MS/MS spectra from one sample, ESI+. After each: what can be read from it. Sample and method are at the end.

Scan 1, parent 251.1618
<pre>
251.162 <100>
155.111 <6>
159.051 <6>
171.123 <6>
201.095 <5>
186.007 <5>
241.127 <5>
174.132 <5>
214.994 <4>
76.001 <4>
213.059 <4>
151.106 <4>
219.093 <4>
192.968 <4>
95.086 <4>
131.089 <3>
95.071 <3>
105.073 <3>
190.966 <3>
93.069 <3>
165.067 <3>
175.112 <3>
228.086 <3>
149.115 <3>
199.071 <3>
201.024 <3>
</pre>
Tentative composition C13H24NaO3+. A better scan would help confirm this. It comes off at 221 s.

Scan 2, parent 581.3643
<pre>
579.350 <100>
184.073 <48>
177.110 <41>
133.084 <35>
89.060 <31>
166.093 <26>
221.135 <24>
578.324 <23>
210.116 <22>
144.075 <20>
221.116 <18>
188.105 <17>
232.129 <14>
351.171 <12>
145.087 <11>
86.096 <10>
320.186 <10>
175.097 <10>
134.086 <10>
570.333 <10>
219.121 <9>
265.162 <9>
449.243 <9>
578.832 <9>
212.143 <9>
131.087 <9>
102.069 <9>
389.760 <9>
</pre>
Fragments with one fitting formula: 89.060 C4H9O2+, 86.096 C5H12N+. Commonly read as 89.060 (polyethylene glycol unit), though other structures fit. No confident formula. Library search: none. It comes off at 225 s.

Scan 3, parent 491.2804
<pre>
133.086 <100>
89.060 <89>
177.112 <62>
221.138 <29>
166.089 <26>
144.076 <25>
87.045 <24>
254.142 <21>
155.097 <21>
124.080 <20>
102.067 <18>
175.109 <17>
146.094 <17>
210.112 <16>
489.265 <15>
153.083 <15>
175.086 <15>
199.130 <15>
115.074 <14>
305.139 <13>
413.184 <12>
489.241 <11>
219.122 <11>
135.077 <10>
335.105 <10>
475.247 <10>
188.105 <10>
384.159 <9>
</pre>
Fragments with one fitting formula: 144.076 C5H10N3O2+, 133.086 C6H13O3+, 89.060 C4H9O2+. Commonly read as 133.086 (polyethylene glycol unit), 89.060 (polyethylene glycol unit), though other structures fit. No confident formula. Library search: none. It comes off at 218 s.

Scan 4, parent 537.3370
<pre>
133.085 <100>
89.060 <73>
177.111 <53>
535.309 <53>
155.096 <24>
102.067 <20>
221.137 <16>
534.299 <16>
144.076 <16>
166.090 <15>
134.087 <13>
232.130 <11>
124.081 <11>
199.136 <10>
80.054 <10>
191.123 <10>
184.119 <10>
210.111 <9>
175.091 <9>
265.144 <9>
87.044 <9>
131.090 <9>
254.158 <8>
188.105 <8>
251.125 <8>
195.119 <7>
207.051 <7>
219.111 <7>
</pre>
Tentative composition C27H54O6PS+. A better scan would help confirm this. It comes off at 222 s.

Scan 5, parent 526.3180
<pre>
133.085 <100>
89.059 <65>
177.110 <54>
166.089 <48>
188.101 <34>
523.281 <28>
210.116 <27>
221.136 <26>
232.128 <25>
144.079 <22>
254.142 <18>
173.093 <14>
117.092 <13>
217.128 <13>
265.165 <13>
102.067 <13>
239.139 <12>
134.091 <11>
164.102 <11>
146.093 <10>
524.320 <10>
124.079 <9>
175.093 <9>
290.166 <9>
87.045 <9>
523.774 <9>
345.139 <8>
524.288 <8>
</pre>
Fragments with one fitting formula: 89.059 C4H9O2+, 87.045 C4H7O2+. Commonly read as 89.059 (polyethylene glycol unit), though other structures fit. No confident formula. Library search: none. It comes off at 221 s.

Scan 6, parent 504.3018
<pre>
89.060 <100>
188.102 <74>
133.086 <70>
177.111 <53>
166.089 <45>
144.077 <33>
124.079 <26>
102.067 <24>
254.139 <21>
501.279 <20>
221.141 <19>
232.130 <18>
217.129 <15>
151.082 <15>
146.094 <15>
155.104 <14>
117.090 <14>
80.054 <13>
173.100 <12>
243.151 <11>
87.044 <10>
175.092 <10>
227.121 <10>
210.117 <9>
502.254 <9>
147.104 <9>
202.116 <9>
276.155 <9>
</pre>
Composition C21H46NO12+; not identified further. A better scan would help confirm this. Confidence 0.91. It comes off at 219 s.

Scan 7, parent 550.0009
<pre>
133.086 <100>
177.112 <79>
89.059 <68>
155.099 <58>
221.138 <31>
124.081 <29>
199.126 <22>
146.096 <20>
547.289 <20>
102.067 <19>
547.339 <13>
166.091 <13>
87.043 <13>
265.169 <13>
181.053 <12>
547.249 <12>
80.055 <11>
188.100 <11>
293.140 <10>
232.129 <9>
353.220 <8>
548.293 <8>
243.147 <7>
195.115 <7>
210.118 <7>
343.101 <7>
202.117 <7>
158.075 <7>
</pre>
Fragments with one fitting formula: 146.096 C10H12N+, 133.086 C6H13O3+, 89.059 C4H9O2+. Commonly read as 133.086 (polyethylene glycol unit), 89.059 (polyethylene glycol unit), though other structures fit. No confident formula. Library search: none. It comes off at 224 s.

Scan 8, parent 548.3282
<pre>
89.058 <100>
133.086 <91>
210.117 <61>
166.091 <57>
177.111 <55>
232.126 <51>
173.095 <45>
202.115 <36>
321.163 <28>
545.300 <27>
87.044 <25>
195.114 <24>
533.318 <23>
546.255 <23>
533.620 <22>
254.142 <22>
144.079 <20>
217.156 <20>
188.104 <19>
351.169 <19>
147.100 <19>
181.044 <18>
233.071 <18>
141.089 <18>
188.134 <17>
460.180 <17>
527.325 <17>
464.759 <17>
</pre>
Fragments with one fitting formula: 133.086 C6H13O3+, 87.044 C4H7O2+. Commonly read as 133.086 (polyethylene glycol unit), though other structures fit. No confident formula. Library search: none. It comes off at 222 s.

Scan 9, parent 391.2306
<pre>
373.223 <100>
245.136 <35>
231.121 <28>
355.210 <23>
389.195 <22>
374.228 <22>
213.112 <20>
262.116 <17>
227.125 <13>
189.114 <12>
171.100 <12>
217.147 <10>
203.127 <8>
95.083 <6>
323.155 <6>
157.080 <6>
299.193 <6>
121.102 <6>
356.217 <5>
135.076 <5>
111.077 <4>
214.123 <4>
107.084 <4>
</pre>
Mass differences fit 2 H2O to 355.210. Tentative composition C20H33F2O5+. A better scan would help confirm this. It comes off at 226 s.

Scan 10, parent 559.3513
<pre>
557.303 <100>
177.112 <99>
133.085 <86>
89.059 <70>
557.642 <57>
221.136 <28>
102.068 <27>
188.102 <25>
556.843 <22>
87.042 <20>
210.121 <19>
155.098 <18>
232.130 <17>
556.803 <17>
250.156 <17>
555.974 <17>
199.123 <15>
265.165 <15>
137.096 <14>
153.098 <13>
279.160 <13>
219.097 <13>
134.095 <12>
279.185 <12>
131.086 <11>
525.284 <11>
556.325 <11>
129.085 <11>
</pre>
Tentative composition C25H52NO12+. What was isolated is the M+1 isotope of that ion. It comes off at 224 s.

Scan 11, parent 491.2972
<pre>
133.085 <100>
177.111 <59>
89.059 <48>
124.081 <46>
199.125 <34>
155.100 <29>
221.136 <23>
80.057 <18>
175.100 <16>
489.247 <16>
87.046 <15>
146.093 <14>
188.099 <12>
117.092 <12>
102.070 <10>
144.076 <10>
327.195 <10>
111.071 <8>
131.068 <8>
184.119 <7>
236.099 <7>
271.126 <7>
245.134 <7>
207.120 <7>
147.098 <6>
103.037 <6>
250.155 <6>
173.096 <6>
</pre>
Fragments with one fitting formula: 144.076 C5H10N3O2+, 89.059 C4H9O2+. Commonly read as 89.059 (polyethylene glycol unit), though other structures fit. No confident formula. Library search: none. It comes off at 218 s.

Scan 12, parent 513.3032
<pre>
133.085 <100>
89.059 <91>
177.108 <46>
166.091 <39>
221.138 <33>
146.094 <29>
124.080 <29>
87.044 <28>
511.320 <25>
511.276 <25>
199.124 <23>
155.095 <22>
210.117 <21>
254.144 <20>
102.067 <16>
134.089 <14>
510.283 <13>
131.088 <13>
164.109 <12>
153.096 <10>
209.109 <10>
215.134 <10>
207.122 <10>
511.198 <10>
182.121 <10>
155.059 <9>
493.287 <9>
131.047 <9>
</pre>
Fragments with one fitting formula: 89.059 C4H9O2+, 87.044 C4H7O2+. Commonly read as 89.059 (polyethylene glycol unit), though other structures fit. No confident formula. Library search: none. It comes off at 220 s.

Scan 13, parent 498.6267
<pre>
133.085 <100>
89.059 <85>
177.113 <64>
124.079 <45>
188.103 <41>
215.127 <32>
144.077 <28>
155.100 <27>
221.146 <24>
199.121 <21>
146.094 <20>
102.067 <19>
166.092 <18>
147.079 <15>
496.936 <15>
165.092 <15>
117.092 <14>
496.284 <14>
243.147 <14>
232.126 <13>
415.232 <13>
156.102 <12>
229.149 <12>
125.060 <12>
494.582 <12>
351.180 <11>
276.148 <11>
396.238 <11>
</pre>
Fragments with one fitting formula: 125.060 C7H9O2+, 89.059 C4H9O2+. Commonly read as 89.059 (polyethylene glycol unit), though other structures fit. No confident formula. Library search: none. It comes off at 219 s.

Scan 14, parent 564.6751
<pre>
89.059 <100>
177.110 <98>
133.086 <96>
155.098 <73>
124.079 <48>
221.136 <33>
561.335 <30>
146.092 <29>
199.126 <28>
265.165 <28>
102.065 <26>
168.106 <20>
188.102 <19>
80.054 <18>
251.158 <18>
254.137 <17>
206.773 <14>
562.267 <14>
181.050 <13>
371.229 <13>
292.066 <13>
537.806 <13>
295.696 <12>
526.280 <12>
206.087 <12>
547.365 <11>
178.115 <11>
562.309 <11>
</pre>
Fragments with one fitting formula: 146.092 C5H12N3O2+, 133.086 C6H13O3+, 89.059 C4H9O2+. Commonly read as 133.086 (polyethylene glycol unit), 89.059 (polyethylene glycol unit), though other structures fit. No confident formula. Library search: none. It comes off at 225 s.

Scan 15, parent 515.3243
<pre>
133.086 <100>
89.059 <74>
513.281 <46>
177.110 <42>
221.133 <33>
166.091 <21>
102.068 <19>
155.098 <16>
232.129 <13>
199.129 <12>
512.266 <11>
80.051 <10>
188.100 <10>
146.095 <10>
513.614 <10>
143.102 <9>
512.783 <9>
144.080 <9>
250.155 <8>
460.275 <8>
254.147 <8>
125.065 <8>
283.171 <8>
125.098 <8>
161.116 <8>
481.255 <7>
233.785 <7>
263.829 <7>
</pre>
Tentative composition C23H48NO11+. What was isolated is the M+1 isotope of that ion. Confidence 0.53. It comes off at 220 s.

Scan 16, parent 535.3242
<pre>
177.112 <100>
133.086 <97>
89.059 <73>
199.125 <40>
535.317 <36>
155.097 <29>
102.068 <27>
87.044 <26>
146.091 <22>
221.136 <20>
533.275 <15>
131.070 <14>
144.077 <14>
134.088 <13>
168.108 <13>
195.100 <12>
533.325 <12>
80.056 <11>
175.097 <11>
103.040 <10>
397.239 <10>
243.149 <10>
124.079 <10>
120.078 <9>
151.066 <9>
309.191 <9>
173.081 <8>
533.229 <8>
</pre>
Tentative composition C30H47O8+. A better scan would help confirm this. Confidence 0.80. It comes off at 223 s.

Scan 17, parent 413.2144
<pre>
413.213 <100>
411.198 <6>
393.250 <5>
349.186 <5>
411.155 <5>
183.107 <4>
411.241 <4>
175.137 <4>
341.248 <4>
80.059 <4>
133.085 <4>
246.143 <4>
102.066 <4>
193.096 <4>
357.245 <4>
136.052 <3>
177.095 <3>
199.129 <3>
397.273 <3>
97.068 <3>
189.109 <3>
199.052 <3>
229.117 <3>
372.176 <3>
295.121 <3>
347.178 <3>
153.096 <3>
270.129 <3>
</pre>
Tentative composition C19H34NaO8+. This ion alone may not settle the call. It comes off at 225 s.

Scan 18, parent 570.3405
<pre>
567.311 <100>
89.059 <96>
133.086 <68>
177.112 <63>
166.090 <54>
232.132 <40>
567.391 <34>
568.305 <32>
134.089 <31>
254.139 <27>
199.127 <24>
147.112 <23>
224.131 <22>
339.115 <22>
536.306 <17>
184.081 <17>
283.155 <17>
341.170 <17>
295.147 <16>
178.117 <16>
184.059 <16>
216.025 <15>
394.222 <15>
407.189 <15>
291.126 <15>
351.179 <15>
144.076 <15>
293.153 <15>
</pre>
Fragments with one fitting formula: 147.112 C6H15N2O2+, 133.086 C6H13O3+, 89.059 C4H9O2+. Commonly read as 133.086 (polyethylene glycol unit), 89.059 (polyethylene glycol unit), though other structures fit. No confident formula. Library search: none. It comes off at 225 s.

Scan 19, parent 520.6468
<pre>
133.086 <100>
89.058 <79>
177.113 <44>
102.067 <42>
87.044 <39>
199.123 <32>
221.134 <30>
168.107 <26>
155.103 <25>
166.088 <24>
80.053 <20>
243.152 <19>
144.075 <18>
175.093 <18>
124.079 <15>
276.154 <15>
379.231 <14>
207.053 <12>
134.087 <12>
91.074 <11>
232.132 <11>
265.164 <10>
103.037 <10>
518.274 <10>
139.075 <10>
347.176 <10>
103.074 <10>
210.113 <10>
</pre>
Fragments with one fitting formula: 133.086 C6H13O3+, 87.044 C4H7O2+. Commonly read as 133.086 (polyethylene glycol unit), though other structures fit. No confident formula. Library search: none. It comes off at 221 s.
